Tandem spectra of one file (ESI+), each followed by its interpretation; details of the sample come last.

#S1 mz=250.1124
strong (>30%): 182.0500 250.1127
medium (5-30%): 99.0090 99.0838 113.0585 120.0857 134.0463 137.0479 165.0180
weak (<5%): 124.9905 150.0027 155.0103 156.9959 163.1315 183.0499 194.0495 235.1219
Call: C11H16N5S+; most likely C11H15N5S as [M+H]+. No structure assigned. A better scan would help confirm this. Confidence 0.71. Eluted at 253 s.
Structure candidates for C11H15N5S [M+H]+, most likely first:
N-(3-methylbut-2-enyl)-2-methylsulfanyl-7H-purin-6-amine, CSc1nc(NCC=C(C)C)c2[nH]cnc2n1 17%
none of these 83%
Peak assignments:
134.0463 C5H4N5+
182.0500 C6H8N5S+ (C5H8 lost)
194.0495 C7H8N5S+ (C4H8 lost)
250.1127 C11H16N5S+ (precursor)

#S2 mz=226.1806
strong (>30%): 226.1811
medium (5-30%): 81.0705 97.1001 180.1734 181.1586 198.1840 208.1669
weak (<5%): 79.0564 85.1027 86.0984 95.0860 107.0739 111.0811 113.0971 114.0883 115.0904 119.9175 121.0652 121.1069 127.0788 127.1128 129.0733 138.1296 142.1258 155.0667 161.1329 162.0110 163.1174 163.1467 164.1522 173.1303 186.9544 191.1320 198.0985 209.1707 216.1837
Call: The ion is C13H24NO2+. Eluted at 254 s.

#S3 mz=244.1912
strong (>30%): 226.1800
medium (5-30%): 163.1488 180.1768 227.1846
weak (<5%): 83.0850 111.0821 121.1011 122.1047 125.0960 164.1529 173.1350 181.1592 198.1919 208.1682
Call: C13H26NO3+; most likely C13H25NO3 as [M+H]+. No structure assigned. A better scan would help confirm this. Confidence 0.92. Eluted at 255 s.
Structure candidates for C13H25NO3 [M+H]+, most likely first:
N-Undecanoylglycine, CCCCCCCCCCC(=O)NCC(=O)O 34%
none of these 66%
Peak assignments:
163.1488 C12H19+ (CH7NO3 lost)
226.1800 C13H24NO2+ (H2O lost)

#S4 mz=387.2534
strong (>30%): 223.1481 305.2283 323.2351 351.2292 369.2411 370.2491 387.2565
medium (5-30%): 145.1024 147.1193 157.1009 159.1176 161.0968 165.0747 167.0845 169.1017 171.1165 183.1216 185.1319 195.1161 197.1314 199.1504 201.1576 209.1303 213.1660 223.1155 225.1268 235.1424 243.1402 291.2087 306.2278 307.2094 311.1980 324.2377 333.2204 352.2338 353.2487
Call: By mass alone: 171.1165 C13H15+, 169.1017 C13H13+, 159.1176 C12H15+, 157.1009 C12H13+. No confident formula. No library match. Eluted at 256 s.

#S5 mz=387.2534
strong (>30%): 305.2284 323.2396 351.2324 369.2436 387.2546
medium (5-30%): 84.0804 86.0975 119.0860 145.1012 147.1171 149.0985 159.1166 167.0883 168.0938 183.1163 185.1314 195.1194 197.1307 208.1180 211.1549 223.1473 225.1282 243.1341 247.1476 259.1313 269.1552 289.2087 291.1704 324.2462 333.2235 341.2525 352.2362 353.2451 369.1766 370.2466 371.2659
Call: The ion is C24H35O4+. Likely class: Steroids and steroid derivatives. A better scan would help confirm this. Confidence 0.97. Eluted at 258 s.
Structure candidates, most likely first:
3a-7,12-diketo-cholanic-acid, CC(CCC(=O)O)C1CCC2C3C(=O)CC4CC(O)CCC4(C)C3CC(=O)C12C as [M+H-H2O]+ 6%
3,12-Dioxo-5beta-chol-8(14)-en-24-oic Acid, CC(CCC(=O)O)C1CCC2=C3CCC4CC(=O)CCC4(C)C3CC(=O)C21C as [M+H]+ 5%
none of these 89%
Peak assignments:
119.0860 C9H11+
145.1012 C11H13+
147.1171 C11H15+
159.1166 C12H15+
183.1163 C14H15+
225.1282 C16H17O+
269.1552 C18H21O2+
351.2324 C24H31O2+ (2 H2O lost)
369.2436 C24H33O3+ (H2O lost)
387.2546 C24H35O4+ (precursor)

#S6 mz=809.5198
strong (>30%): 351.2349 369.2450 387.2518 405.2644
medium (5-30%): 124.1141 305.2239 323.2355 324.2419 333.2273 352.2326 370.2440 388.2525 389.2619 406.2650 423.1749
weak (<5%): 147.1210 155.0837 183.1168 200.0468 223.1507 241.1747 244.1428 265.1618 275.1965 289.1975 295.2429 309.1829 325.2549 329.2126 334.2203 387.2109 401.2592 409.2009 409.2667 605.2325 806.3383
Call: Tentative composition C48H73O10+. Likely class: Steroids and steroid derivatives. This ion alone may not settle the call. Confidence 0.88. Eluted at 258 s.
Peak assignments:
333.2273 C17H33O6+
387.2518 C24H35O4+
405.2644 C24H37O5+
423.1749 C32H23O+

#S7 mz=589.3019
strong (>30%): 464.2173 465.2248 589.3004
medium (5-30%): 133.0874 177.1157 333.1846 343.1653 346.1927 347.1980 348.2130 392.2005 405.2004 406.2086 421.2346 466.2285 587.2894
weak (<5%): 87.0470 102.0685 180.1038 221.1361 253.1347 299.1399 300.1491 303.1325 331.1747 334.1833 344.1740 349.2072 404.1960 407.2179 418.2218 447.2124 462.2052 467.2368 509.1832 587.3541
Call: Tentative composition C33H41N4O6+. Likely class: Tetrapyrroles and derivatives. Confidence 0.68. Eluted at 259 s.
Structure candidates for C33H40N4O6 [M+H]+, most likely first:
C=CC1=C(C)C(CC2=NC(=Cc3[nH]c(CC4NC(=O)C(C)=C4CC)c(C)c3CCC(=O)O)C(CCC(=O)O)=C2C)NC1=O 38%
CCC1=C(C)C(=O)N=C1C=c1[nH]c(=Cc2[nH]c(CC3NC(=O)C(CC)=C3C)c(C)c2CCC(=O)O)c(CCC(=O)O)c1C 4%
CCC1=C(C)C(C=c2[nH]c(=Cc3[nH]c(CC4NC(=O)C(C)=C4CC)c(C)c3CCC(=O)O)c(CCC(=O)O)c2C)=NC1=O 3%
none of these 55%
Peak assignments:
177.1157 C11H15NO+•
253.1347 C16H17N2O+
299.1399 C17H19N2O3+
300.1491 C20H18N3+
333.1846 C23H25O2+
343.1653 C19H23N2O4+
344.1740 C19H24N2O4+•
346.1927 C22H24N3O+
348.2130 C15H30N3O6+
349.2072 C14H29N4O6+
392.2005 C28H26NO+
404.1960 C24H26N3O3+
406.2086 C21H30N2O6+•
407.2179 C21H31N2O6+
418.2218 C23H32NO6+
421.2346 C22H33N2O6+
464.2173 C26H30N3O5+
465.2248 C26H31N3O5+•
589.3004 C33H41N4O6+ (precursor)

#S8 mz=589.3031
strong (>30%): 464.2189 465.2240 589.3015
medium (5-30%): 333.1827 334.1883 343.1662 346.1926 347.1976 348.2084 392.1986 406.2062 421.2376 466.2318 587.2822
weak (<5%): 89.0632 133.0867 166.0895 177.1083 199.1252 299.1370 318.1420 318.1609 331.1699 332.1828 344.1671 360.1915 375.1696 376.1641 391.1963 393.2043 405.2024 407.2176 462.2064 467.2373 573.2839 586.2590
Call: C33H41N4O6+; most likely C33H40N4O6 as [M+H]+. No structure assigned. Confidence 0.73. Eluted at 260 s.
Structure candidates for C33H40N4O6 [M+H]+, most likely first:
C=CC1=C(C)C(CC2=NC(=Cc3[nH]c(CC4NC(=O)C(C)=C4CC)c(C)c3CCC(=O)O)C(CCC(=O)O)=C2C)NC1=O 38%
CCC1=C(C)C(C=c2[nH]c(=Cc3[nH]c(CC4NC(=O)C(C)=C4CC)c(C)c3CCC(=O)O)c(CCC(=O)O)c2C)=NC1=O 5%
CCC1=C(C)C(=O)N=C1C=c1[nH]c(=Cc2[nH]c(CC3NC(=O)C(CC)=C3C)c(C)c2CCC(=O)O)c(CCC(=O)O)c1C 3%
none of these 54%
Peak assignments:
318.1609 C20H20N3O+
331.1699 C23H23O2+
332.1828 C14H26N3O6+
333.1827 C18H25N2O4+
343.1662 C19H23N2O4+
346.1926 C22H24N3O+
348.2084 C22H26N3O+
360.1915 C19H26N3O4+
375.1696 C23H23N2O3+
391.1963 C19H27N4O5+
393.2043 C20H29N2O6+
405.2024 C21H29N2O6+
406.2062 C28H26N2O+•
407.2176 C21H31N2O6+
462.2064 C31H28NO3+
464.2189 C26H30N3O5+
589.3015 C33H41N4O6+ (precursor)

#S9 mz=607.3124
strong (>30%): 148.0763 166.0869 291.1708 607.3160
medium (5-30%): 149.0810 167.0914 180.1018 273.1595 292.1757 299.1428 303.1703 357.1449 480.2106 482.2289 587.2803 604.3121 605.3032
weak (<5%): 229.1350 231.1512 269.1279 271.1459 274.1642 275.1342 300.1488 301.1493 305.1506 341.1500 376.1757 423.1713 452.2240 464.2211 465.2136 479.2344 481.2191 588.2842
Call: C33H43N4O7+; most likely C33H42N4O7 as [M+H]+. No structure assigned. Likely class: Tetrapyrroles and derivatives. Confidence 0.70. Eluted at 262 s.
Peak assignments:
148.0763 C9H10NO+
166.0869 C9H12NO2+
180.1018 C10H14NO2+
273.1595 C16H21N2O2+
291.1708 C16H23N2O3+
299.1428 C22H19O+
303.1703 C17H23N2O3+
341.1500 C19H21N2O4+
357.1449 C19H21N2O5+
482.2289 C26H32N3O6+
607.3160 C33H43N4O7+ (precursor)

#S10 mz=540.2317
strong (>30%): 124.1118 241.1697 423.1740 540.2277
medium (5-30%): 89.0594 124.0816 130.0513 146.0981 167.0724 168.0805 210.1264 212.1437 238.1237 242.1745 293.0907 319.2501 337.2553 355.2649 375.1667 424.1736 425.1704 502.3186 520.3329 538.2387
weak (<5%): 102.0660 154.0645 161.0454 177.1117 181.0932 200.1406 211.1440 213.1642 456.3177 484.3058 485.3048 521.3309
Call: By mass alone: 124.1118 C8H14N+, 102.0660 C3H8N3O+, 89.0594 C4H9O2+. Possible markers: 89.0594 (polyethylene glycol unit). No confident formula. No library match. Eluted at 262 s.

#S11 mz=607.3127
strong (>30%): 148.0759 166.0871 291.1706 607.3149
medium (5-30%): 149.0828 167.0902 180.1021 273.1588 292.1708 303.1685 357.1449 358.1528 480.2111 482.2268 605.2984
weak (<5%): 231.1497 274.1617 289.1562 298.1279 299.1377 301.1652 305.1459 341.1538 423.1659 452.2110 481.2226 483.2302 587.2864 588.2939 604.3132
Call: C33H43N4O7+; most likely C33H42N4O7 as [M+H]+. No structure assigned. Likely class: Tetrapyrroles and derivatives. Confidence 0.75. Eluted at 263 s.
Peak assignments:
148.0759 C9H10NO+
149.0828 C7H9N4+
166.0871 C9H12NO2+
180.1021 C10H14NO2+
273.1588 C16H21N2O2+
291.1706 C16H23N2O3+
292.1708 C20H22NO+
357.1449 C19H21N2O5+
480.2111 C26H30N3O6+
482.2268 C26H32N3O6+
607.3149 C33H43N4O7+ (precursor)

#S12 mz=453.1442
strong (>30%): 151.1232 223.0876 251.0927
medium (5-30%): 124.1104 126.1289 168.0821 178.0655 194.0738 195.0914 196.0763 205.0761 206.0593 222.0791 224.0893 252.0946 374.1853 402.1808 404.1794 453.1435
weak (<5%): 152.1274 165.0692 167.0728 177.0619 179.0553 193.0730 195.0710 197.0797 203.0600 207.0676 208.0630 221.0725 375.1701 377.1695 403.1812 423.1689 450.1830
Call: Tentatively CCCCc1nc(Cl)c(C(=O)O)n1Cc1ccc(-c2ccc(O)cc2-c2nn[nH]n2)cc1 or a related isomer (C22H21ClN6O3, [M+H]+). Confidence 0.52. Eluted at 263 s.
Structure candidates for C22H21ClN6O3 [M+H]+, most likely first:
CCCCc1nc(Cl)c(C(=O)O)n1Cc1ccc(-c2ccccc2-c2nn[nH]n2)c(O)c1 (in silico) 9%
CCCCc1nc(Cl)c(C(=O)O)n1Cc1ccc(-c2ccc(O)cc2-c2nn[nH]n2)cc1 8%
CCCCc1nc(Cl)c(C(=O)O)n1Cc1ccc(-c2cc(O)ccc2-c2nn[nH]n2)cc1 (in silico) 4%
none of these 79%
Peak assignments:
126.1289 C8H16N+
151.1232 C9H15N2+
178.0655 C13H8N+
193.0730 C8H9N4O2+
194.0738 C11H13ClN+
195.0914 C13H11N2+
196.0763 C13H10NO+
205.0761 C14H9N2+
221.0725 C13H14ClO+
222.0791 C11H13ClN3+
251.0927 C14H11N4O+
453.1435 C22H22ClN6O3+ (precursor)

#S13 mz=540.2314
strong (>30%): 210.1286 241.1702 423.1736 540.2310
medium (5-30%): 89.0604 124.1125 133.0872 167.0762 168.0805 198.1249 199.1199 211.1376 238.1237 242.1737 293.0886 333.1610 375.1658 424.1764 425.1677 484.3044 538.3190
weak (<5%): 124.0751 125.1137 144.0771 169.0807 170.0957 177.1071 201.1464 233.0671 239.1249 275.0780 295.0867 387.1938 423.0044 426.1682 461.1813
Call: By mass alone: 124.1125 C8H14N+, 89.0604 C4H9O2+. No confident formula. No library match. Eluted at 263 s.

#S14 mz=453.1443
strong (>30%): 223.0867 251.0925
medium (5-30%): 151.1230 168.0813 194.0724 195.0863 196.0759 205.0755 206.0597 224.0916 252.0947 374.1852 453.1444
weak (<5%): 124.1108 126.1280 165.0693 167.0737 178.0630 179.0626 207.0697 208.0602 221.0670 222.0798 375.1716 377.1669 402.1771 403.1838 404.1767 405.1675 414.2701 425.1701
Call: Tentatively CCCCc1nc(Cl)c(C(=O)O)n1Cc1ccc(-c2ccc(O)cc2-c2nn[nH]n2)cc1 or a related isomer (C22H21ClN6O3, [M+H]+). Confidence 0.52. Eluted at 263 s.
Structure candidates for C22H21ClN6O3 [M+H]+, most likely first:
CCCCc1nc(Cl)c(C(=O)O)n1Cc1ccc(-c2ccccc2-c2nn[nH]n2)c(O)c1 (in silico) 9%
CCCCc1nc(Cl)c(C(=O)O)n1Cc1ccc(-c2ccc(O)cc2-c2nn[nH]n2)cc1 8%
CCCCc1nc(Cl)c(C(=O)O)n1Cc1ccc(-c2cc(O)ccc2-c2nn[nH]n2)cc1 (in silico) 4%
none of these 79%
Peak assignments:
151.1230 C9H15N2+
168.0813 C12H10N+
178.0630 C7H13ClNO2+
196.0759 C13H10NO+
205.0755 C14H9N2+
206.0597 C14H8NO+
207.0697 C11H12ClN2+
222.0798 C11H13ClN3+
223.0867 C14H11N2O+
251.0925 C14H11N4O+
453.1444 C22H22ClN6O3+ (precursor)

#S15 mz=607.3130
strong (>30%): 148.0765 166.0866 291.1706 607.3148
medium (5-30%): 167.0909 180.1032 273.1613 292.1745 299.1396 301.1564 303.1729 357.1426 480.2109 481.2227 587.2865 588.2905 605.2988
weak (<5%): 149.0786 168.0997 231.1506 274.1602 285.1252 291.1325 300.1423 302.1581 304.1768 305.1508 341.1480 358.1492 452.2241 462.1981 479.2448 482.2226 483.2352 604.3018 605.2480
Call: C33H43N4O7+; most likely C33H42N4O7 as [M+H]+. No structure assigned. Likely class: Tetrapyrroles and derivatives. Confidence 0.75. Eluted at 264 s.
Peak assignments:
148.0765 C9H10NO+
166.0866 C9H12NO2+
273.1613 C16H21N2O2+
291.1706 C16H23N2O3+
299.1396 C17H19N2O3+
301.1564 C17H21N2O3+
305.1508 C16H21N2O4+
357.1426 C14H21N4O7+
481.2227 C28H33O7+
607.3148 C33H43N4O7+ (precursor)

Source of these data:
Organism: Homo sapiens
MS platform: maXis
Study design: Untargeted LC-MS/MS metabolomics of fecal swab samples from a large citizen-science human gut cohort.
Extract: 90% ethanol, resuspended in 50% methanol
Material: feces
Data set: AmericanGut3K dataset
Accession: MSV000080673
